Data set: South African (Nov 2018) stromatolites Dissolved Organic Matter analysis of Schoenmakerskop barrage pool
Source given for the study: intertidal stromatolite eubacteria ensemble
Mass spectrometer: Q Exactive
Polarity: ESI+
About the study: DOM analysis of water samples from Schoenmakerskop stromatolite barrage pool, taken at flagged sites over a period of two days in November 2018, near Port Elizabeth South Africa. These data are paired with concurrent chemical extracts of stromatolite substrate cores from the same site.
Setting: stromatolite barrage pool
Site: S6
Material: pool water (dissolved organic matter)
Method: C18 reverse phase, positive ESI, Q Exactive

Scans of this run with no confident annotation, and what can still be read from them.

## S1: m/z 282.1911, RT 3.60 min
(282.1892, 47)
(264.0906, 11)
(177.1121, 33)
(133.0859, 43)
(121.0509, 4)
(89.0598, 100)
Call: Likely 18-Crown-6, C1COCCOCCOCCOCCOCCO1 (C12H24O6, [M+NH4]+). Class: Organooxygen compounds.
Possible structures for C12H24O6 [M+NH4]+ (probability): 18-Crown-6, C1COCCOCCOCCOCCOCCO1: 78% | none of these: 22%
Peaks: 89.0598 = C4H9O2+ loss of C8H19NO4 | 133.0859 = C6H13O3+ loss of C6H15NO3 | 177.1121 = C8H17O4+ loss of C4H11NO2 | 282.1892 = C12H28NO6+ precursor

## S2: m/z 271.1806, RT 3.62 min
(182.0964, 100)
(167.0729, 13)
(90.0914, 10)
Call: Likely Doxylamine, CN(C)CCOC(C)(c1ccccc1)c1ccccn1 (C17H22N2O, [M+H]+). Class: Benzene and substituted derivatives.
Possible structures for C17H22N2O [M+H]+ (probability): Doxylamine, CN(C)CCOC(C)(c1ccccc1)c1ccccn1: 87% | none of these: 13%
Peaks: 90.0914 = C4H12NO+ loss of C13H11N | 167.0729 = C12H9N+• | 182.0964 = C13H12N+ loss of C4H11NO

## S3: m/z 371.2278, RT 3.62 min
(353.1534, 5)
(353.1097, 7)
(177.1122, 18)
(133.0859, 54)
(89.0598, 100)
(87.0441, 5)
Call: Likely Octaethylene glycol, OCCOCCOCCOCCOCCOCCOCCOCCO (C16H34O9, [M+H]+). Class: Organooxygen compounds.
Possible structures for C16H34O9 [M+H]+ (probability): Octaethylene glycol, OCCOCCOCCOCCOCCOCCOCCOCCO: 88% | none of these: 12%
Peaks: 87.0441 = C4H7O2+ | 89.0598 = C4H9O2+ | 133.0859 = C6H13O3+ | 177.1122 = C8H17O4+ loss of C8H18O5

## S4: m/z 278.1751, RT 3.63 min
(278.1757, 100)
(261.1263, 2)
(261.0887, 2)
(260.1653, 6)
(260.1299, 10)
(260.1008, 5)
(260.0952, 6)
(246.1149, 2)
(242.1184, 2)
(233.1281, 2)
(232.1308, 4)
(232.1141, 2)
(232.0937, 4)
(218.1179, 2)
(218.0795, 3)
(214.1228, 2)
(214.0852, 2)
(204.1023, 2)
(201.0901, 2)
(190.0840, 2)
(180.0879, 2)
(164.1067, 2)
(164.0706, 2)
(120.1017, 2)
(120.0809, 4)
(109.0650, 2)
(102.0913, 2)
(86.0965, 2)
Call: Ion formula probably C16H24NO3+. This scan alone may not settle the call.

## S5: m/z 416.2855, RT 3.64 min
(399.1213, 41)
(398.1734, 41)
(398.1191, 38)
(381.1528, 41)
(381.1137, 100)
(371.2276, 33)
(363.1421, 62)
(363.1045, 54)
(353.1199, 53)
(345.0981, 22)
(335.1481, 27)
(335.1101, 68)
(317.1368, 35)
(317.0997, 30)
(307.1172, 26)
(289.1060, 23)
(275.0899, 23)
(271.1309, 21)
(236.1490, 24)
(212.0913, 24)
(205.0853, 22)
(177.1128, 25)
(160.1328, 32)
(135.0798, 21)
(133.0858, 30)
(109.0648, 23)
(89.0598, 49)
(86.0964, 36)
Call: Ion formula probably C18H42NO9+. This scan alone may not settle the call.

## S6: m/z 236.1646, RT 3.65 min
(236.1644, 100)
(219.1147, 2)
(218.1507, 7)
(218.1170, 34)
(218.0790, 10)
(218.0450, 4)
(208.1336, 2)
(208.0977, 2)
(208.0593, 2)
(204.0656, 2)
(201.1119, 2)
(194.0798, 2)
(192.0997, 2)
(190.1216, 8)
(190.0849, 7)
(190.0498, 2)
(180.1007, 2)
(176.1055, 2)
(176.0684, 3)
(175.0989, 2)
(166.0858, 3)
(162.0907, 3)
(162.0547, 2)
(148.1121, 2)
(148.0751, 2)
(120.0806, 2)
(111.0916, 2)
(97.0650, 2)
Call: Ion formula probably C14H22NO2+.

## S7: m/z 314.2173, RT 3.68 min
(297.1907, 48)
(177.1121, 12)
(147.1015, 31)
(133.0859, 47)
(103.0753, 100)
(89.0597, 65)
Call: Likely hexaethylene glycol monomethyl ether, COCCOCCOCCOCCOCCOCCO (C13H28O7, [M+NH4]+). Class: Organooxygen compounds.
Possible structures for C13H28O7 [M+NH4]+ (probability): hexaethylene glycol monomethyl ether, COCCOCCOCCOCCOCCOCCO: 80% | none of these: 20%
Peaks: 89.0597 = C4H9O2+ | 103.0753 = C5H11O2+ | 133.0859 = C6H13O3+ loss of C7H19NO4 | 147.1015 = C7H15O3+ loss of C6H17NO4 | 297.1907 = C13H29O7+ loss of NH3

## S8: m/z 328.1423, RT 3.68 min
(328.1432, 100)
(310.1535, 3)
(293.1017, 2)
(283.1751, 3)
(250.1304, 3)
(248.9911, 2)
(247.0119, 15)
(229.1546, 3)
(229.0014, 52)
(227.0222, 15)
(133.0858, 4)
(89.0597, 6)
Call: Small ions: 133.0858 C6H13O3+, 89.0597 C4H9O2+. Formula: undetermined. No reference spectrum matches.
